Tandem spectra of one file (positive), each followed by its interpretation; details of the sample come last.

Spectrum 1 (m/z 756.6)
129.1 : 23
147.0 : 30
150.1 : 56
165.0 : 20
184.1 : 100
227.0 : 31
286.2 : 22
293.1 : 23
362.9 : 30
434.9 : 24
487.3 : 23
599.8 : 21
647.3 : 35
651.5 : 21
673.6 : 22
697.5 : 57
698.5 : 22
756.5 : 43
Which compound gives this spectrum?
Tentatively the lipid PC 34:3 (C42H79NO8P, [M]+). Elutes at 626 s.

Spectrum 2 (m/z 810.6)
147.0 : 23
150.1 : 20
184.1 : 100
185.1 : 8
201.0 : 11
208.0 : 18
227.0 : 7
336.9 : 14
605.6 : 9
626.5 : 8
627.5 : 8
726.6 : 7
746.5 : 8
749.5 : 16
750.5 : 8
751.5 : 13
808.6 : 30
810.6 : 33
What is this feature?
C46H85NO8P+; most likely C46H84NO8P as [M+H]+. No structure assigned. Elutes at 622 s.

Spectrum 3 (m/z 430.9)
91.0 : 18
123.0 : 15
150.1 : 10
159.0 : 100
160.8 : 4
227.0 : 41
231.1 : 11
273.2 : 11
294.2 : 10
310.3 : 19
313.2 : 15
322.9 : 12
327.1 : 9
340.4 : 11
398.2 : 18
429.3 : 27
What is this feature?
Reads as inorganic or metal-containing ion. A better scan would help confirm this. Elutes at 619 s.

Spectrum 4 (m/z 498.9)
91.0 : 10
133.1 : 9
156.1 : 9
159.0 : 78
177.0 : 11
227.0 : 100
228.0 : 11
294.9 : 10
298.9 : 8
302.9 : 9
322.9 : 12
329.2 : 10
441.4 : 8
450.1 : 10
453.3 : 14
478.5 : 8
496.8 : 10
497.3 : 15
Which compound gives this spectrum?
Reads as inorganic or metal-containing ion. Elutes at 619 s.

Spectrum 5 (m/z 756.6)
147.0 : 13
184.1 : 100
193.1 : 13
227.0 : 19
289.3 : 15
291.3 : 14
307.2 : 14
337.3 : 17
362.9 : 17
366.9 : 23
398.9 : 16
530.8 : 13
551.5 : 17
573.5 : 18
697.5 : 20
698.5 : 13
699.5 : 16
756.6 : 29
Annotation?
Tentative composition C42H79NO8P+. A better scan would help confirm this. Elutes at 636 s.

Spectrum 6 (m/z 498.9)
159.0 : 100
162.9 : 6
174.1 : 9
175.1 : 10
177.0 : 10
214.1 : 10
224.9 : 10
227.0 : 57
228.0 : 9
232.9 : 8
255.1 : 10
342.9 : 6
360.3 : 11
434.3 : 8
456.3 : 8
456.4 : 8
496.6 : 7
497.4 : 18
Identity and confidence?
Reads as inorganic or metal-containing ion. A better scan would help confirm this. Elutes at 623 s.

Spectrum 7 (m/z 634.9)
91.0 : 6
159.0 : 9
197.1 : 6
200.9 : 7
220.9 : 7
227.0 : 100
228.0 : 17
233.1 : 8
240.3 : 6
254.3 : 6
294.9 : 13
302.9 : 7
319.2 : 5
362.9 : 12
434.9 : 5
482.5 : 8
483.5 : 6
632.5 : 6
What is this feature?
Reads as inorganic or metal-containing ion. Elutes at 629 s.

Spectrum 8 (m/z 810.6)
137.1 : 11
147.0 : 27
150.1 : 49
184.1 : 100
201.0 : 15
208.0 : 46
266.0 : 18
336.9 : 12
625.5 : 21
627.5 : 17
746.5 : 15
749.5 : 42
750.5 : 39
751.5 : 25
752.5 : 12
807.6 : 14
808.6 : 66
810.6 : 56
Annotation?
Tentative composition C46H85NO8P+. Elutes at 623 s.

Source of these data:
Organism or sample type: Homo sapiens
MS platform: maXis
Sample metadata: material: sputum; clinical group: cystic fibrosis; extract: ethyl acetate then methanol; method: maXis qTOF, positive mode
Dataset: 4y longitudinal
Keywords: cystic fibrosis, sputum
Repository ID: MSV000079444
